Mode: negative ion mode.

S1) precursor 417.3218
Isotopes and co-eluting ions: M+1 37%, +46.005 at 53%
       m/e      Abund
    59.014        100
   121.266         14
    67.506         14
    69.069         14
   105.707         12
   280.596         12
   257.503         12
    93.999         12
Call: The ion is C23H45O6-. (p = 0.92). Elutes at 26.2 min. Energy setting: 30.
Peak assignments: 59.014: C2H3O2-

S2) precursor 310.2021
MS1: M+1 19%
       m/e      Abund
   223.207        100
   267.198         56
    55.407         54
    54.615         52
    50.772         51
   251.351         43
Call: Tentative composition C17H28NO4-. Much of the strong signal is not assigned to this ion. Elutes at 26.2 min. Energy setting: 30.

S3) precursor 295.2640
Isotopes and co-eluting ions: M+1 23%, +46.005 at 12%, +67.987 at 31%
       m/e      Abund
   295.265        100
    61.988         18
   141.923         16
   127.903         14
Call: Tentative composition C19H35O2-. This scan alone may not settle the call. Elutes at 26.2 min. Energy setting: 30.

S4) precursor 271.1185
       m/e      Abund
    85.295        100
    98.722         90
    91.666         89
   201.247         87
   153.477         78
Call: Tentative composition C13H19O6-. This scan alone may not settle the call. Much of the strong signal is not assigned to this ion. The spectrum may be mixed. Elutes at 26.2 min. Energy setting: 30.

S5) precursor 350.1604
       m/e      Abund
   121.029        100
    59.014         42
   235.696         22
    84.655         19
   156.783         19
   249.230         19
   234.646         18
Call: Likely formula C18H25NO6 ([M-H]-, ion C18H24NO6-). (p = 0.74) The spectrum may be mixed. Elutes at 26.2 min. Energy setting: 30.
Peak assignments: 59.014: C2H3O2- | 121.029: C7H5O2-

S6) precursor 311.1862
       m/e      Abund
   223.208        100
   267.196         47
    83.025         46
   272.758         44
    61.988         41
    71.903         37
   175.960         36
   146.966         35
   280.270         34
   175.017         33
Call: Tentative composition C17H27O5-. This scan alone may not settle the call. The spectrum may be mixed. Elutes at 26.1 min. Energy setting: 30.

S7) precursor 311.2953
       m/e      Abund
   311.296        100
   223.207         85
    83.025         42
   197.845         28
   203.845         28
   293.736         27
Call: Tentative composition C20H39O2-. The spectrum may be mixed. Elutes at 26.1 min. Energy setting: 30.

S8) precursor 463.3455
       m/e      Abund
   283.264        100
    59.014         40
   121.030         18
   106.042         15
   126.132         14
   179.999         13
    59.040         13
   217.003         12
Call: Tentative formulas, best first: C25H51O5S-, score 0.22; C27H48N2O2P-, score 0.09. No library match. The spectrum may be mixed. Elutes at 26.2 min. Energy setting: 30.

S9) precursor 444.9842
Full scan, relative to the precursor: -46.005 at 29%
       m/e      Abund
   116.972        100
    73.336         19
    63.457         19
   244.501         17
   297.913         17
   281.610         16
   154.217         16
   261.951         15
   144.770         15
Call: Reads as inorganic or metal-containing ion. This scan alone may not settle the call. (p = 0.78). Elutes at 26.2 min. Energy setting: 30.

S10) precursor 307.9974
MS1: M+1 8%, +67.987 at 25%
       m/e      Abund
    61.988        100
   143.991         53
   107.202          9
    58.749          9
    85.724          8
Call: Reads as salt cluster ion (C6H9NO9Na3-). (p = 0.97). Elutes at 26.2 min. Energy setting: 30.

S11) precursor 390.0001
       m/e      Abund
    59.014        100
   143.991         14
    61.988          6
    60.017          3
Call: Reads as salt cluster ion (C8H12NO11Na4-). (p = 0.97) The spectrum may be mixed. Elutes at 26.2 min. Energy setting: 30.

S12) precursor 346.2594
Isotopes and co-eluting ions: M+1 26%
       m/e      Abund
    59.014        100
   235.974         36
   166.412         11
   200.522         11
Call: Tentative composition C18H36NO5-. (p = 0.69). Elutes at 26.2 min. Energy setting: 30.
Peak assignments: 59.014: C2H3O2-

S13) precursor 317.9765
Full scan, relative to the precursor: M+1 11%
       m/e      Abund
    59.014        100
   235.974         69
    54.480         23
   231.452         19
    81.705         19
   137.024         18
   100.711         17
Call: Reads as salt cluster ion (C6H11NO8PNaK-). This scan alone may not settle the call. (p = 0.93). Elutes at 26.2 min. Energy setting: 30.

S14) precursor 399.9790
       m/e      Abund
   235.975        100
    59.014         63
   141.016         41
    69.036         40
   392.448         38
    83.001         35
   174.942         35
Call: Reads as salt cluster ion (C8H14NO10PNa2K-). (p = 0.83) The spectrum may be mixed. Elutes at 26.2 min. Energy setting: 30.

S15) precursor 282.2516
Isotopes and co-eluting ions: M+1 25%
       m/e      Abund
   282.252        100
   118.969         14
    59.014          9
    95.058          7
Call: Tentative composition C18H33O2-. What was isolated is the M+1 isotope of that ion. Elutes at 26.2 min. Energy setting: 30.

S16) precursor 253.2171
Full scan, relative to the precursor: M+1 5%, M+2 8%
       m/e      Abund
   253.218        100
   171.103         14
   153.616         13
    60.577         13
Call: Tentative composition C16H29O2-. This scan alone may not settle the call. Elutes at 26.2 min. Energy setting: 30.

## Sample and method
Source: Caenorhabditis elegans
Instrument: Thermo Orbitrap ID-X Tribrid
Preparation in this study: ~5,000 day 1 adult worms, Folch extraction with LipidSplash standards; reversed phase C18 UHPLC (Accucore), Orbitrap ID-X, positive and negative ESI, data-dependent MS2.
This injection: method: negative mode lipidomics, C18; genotype: osm-8(dr170) mutant; medium: NGM plates with OP50, 51 mM NaCl; material: whole worms (day 1 adults); time: day 1 adult
Project: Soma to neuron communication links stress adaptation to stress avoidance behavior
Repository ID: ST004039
